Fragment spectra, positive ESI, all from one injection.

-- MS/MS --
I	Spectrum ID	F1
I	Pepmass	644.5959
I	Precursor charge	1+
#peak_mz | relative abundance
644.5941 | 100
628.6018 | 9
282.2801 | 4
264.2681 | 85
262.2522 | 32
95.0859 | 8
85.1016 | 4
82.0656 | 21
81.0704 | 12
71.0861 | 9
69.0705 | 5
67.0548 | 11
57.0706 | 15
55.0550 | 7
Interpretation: A weak lead: Cer 40:1;O2, C40H79NO3, [M+Na]+. Estimated probability 0.56. Retention time: 305 s.
Annotated peaks: m/z 644.5941 C40H79NNaO3+ (precursor); m/z 282.2801 C18H36NO+; m/z 262.2522 C16H33NNa+; m/z 95.0859 C7H11+; m/z 85.1016 C6H13+; m/z 82.0656 C5H8N+; m/z 81.0704 C6H9+; m/z 71.0861 C5H11+; m/z 69.0705 C5H9+; m/z 67.0548 C5H7+; m/z 57.0706 C4H9+; m/z 55.0550 C4H7+

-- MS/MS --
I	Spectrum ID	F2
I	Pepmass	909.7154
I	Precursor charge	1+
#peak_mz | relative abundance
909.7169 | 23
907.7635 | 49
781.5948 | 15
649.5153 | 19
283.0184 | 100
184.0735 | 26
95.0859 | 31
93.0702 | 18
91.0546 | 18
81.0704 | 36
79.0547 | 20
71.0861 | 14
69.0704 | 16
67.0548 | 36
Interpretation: Low-mass fragments fit 95.0859 C7H11+, 93.0702 C7H9+, 91.0546 C7H7+, 81.0704 C6H9+, 79.0547 C6H7+, 71.0861 C5H11+, 69.0704 C5H9+, 67.0548 C5H7+. Often a marker: 91.0546 (benzyl or tropylium); isomers are possible. Formula: undetermined. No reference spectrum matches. Retention time: 303 s.

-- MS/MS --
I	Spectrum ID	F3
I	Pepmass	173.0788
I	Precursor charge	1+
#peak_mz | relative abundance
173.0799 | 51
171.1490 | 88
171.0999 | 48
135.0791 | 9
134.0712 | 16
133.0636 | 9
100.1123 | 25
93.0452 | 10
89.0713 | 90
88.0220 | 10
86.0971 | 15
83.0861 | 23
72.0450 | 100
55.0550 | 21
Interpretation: Low-mass fragments fit 134.0712 C7H8N3+, 93.0452 C5H5N2+. Formula: undetermined. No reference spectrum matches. Retention time: 303 s.

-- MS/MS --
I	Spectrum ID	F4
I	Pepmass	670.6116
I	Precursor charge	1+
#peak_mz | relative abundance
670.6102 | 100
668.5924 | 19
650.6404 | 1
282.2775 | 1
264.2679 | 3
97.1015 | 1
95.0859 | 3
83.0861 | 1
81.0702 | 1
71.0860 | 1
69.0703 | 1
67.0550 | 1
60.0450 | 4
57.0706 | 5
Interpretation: Best ion formula, uncertain: C42H81NNaO3+. Retention time: 303 s.

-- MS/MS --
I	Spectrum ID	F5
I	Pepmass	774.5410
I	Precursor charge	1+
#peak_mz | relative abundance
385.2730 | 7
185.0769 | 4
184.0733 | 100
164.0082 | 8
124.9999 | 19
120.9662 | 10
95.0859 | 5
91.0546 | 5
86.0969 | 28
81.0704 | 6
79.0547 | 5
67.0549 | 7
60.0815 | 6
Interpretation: Best ion formula, uncertain: C45H77NO7P+. Likely class: Glycerophospholipids. A better scan would help confirm this. Estimated probability 0.86. Retention time: 306 s.
Annotated peaks: m/z 184.0733 C5H15NO4P+; m/z 124.9999 C2H6O4P+; m/z 95.0859 C7H11+; m/z 91.0546 C7H7+; m/z 86.0969 C5H12N+; m/z 81.0704 C6H9+; m/z 79.0547 C6H7+; m/z 67.0549 C5H7+; m/z 60.0815 C3H10N+

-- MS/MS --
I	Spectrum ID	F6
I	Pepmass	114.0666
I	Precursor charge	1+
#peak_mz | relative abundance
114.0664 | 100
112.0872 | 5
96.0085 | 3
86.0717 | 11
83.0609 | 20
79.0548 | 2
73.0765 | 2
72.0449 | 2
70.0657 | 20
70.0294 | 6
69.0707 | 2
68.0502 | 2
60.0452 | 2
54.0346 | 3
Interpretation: Composition C4H8N3O+; not identified further. Retention time: 304 s.

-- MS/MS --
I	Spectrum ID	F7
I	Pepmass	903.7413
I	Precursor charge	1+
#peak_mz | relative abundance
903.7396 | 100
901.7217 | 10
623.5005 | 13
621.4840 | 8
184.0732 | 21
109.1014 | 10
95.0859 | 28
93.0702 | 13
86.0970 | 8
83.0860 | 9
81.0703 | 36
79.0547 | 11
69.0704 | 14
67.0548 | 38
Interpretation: Low-mass fragments fit 109.1014 C8H13+, 95.0859 C7H11+, 93.0702 C7H9+, 86.0970 C5H12N+, 83.0860 C6H11+, 81.0703 C6H9+, 79.0547 C6H7+, 69.0704 C5H9+, 67.0548 C5H7+. Formula: undetermined. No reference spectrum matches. Retention time: 304 s.

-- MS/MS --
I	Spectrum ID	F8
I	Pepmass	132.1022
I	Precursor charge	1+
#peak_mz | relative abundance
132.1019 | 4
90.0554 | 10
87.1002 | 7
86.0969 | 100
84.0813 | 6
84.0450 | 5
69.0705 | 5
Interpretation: [M+H]+ of C6H13NO2; a weak lead is Leucine, CC(C)CC(N)C(=O)O or something close to it. Estimated probability 0.63. Retention time: 307 s.
Structure candidates for C6H13NO2 [M+H]+, most likely first: Leucine, CC(C)CC(N)C(=O)O (0.63); Isoleucine, CCC(C)C(N)C(=O)O (0.05); none of these (0.32)
Annotated peaks: m/z 132.1019 C6H14NO2+ (precursor); m/z 90.0554 C3H8NO2+; m/z 86.0969 C5H12N+; m/z 84.0813 C5H10N+; m/z 84.0450 C4H6NO+; m/z 69.0705 C5H9+

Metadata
Source: Mus musculus
MS platform: Q Exactive Plus
Study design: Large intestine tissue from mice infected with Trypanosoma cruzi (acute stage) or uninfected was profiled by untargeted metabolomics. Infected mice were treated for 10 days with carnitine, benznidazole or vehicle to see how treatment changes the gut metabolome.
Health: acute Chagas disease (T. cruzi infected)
Time: 10 days of treatment
Material: large intestine tissue
Intestine segment position: C
Treatment: carnitine
Dataset: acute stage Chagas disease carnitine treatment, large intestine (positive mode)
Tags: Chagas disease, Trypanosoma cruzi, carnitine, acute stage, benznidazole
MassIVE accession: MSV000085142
